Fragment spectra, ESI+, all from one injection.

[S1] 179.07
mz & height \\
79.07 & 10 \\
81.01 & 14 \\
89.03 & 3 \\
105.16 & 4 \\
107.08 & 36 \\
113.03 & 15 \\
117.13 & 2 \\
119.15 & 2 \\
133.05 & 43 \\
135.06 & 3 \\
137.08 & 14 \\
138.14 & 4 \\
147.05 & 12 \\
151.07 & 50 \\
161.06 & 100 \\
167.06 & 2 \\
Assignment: Ion formula probably C10H11O3+. This spectrum alone may not be enough to confirm it. Observed at 10.7 min. Collision energy 35.

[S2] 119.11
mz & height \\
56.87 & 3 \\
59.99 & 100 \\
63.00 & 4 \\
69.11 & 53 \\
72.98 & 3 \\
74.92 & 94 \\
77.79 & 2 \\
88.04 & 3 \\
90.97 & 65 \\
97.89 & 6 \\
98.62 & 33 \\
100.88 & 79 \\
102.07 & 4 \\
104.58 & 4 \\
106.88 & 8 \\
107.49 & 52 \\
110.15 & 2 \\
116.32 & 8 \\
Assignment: Ion formula probably C6H15O2+. This spectrum alone may not be enough to confirm it. Observed at 10.8 min. Collision energy 35.

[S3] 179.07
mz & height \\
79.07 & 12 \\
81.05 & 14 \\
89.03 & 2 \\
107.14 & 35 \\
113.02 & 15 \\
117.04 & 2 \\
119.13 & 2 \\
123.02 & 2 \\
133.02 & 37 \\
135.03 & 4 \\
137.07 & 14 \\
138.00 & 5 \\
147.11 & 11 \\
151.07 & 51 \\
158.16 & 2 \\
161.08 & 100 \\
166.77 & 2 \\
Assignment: Ion formula probably C10H11O3+. This spectrum alone may not be enough to confirm it. Observed at 10.9 min. Collision energy 35.

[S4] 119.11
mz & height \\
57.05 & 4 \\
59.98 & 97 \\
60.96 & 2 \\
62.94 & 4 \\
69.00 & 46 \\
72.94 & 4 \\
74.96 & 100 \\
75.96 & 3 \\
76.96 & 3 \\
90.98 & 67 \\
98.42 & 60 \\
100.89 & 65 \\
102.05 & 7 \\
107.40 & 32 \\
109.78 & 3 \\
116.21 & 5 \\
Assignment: Ion formula probably C6H15O2+. This spectrum alone may not be enough to confirm it. Observed at 10.9 min. Collision energy 35.

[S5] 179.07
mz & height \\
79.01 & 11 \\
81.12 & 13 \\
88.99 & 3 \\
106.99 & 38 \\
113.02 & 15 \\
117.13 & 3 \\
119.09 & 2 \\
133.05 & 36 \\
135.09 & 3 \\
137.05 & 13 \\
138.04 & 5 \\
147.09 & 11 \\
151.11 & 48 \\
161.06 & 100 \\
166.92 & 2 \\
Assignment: Ion formula probably C10H11O3+. This spectrum alone may not be enough to confirm it. Observed at 10.9 min. Collision energy 35.

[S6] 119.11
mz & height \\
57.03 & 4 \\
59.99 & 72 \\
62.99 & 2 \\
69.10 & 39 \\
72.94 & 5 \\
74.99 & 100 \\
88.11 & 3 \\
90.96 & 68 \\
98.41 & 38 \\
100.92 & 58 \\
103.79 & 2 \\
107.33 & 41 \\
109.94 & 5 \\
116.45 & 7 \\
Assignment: Ion formula probably C6H15O2+. This spectrum alone may not be enough to confirm it. Observed at 11.0 min. Collision energy 35.

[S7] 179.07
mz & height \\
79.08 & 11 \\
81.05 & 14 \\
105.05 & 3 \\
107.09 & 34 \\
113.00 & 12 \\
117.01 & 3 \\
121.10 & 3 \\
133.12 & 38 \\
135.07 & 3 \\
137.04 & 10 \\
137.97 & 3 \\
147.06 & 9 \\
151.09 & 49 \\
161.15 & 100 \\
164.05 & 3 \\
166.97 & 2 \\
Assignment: Ion formula probably C10H11O3+. This spectrum alone may not be enough to confirm it. Observed at 11.2 min. Collision energy 35.

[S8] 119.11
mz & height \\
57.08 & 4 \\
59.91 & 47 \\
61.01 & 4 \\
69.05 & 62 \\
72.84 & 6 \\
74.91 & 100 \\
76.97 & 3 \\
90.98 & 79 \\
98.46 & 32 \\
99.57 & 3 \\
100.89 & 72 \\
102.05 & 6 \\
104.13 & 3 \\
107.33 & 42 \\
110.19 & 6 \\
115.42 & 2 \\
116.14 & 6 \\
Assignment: Ion formula probably C6H15O2+. This spectrum alone may not be enough to confirm it. Observed at 11.3 min. Collision energy 35.

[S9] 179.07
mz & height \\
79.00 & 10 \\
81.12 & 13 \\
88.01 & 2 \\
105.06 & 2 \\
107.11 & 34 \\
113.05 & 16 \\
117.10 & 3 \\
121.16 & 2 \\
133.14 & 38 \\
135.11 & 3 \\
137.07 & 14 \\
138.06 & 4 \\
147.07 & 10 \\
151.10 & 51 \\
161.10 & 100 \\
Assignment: Ion formula probably C10H11O3+. This spectrum alone may not be enough to confirm it. Observed at 11.3 min. Collision energy 35.

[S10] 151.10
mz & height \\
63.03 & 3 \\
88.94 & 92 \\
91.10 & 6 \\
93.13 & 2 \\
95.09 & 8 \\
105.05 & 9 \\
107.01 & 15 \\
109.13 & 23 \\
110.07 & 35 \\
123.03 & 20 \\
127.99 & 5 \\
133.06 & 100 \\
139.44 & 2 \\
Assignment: Ion formula probably C6H15O4+. This spectrum alone may not be enough to confirm it. Observed at 11.3 min. Collision energy 35.

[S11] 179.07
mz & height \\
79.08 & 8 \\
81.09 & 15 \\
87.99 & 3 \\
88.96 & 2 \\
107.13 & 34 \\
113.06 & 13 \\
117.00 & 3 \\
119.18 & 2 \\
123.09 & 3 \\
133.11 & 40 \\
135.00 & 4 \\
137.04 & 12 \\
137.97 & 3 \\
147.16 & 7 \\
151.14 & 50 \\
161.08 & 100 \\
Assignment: Ion formula probably C10H11O3+. This spectrum alone may not be enough to confirm it. Observed at 11.4 min. Collision energy 35.

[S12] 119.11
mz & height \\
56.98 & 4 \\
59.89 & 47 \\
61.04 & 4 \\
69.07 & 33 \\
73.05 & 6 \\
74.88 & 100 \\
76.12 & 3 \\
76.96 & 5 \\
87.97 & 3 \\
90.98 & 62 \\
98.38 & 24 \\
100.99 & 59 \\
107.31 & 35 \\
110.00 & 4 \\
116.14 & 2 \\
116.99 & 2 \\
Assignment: Ion formula probably C6H15O2+. This spectrum alone may not be enough to confirm it. Observed at 11.5 min. Collision energy 35.

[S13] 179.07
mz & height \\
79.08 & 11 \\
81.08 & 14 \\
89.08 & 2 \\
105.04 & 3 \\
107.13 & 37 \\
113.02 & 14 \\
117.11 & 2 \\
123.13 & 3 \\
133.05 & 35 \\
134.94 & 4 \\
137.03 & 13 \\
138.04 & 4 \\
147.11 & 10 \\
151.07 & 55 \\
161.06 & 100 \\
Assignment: Ion formula probably C10H11O3+. This spectrum alone may not be enough to confirm it. Observed at 11.5 min. Collision energy 35.

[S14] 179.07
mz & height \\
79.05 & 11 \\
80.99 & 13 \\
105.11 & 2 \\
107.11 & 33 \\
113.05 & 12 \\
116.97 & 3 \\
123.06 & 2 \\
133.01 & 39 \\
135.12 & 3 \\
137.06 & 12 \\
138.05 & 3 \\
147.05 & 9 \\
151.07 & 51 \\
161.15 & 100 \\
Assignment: Ion formula probably C10H11O3+. This spectrum alone may not be enough to confirm it. Observed at 11.5 min. Collision energy 35.

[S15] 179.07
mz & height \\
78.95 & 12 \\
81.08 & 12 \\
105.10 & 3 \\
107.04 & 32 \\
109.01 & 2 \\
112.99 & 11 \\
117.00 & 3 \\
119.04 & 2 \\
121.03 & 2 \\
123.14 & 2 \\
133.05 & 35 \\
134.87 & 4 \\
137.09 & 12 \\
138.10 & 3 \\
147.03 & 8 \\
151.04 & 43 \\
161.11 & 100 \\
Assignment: Ion formula probably C10H11O3+. This spectrum alone may not be enough to confirm it. Observed at 11.6 min. Collision energy 35.

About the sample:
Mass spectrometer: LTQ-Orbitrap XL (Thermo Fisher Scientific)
Sample metadata: blank or medium control
Data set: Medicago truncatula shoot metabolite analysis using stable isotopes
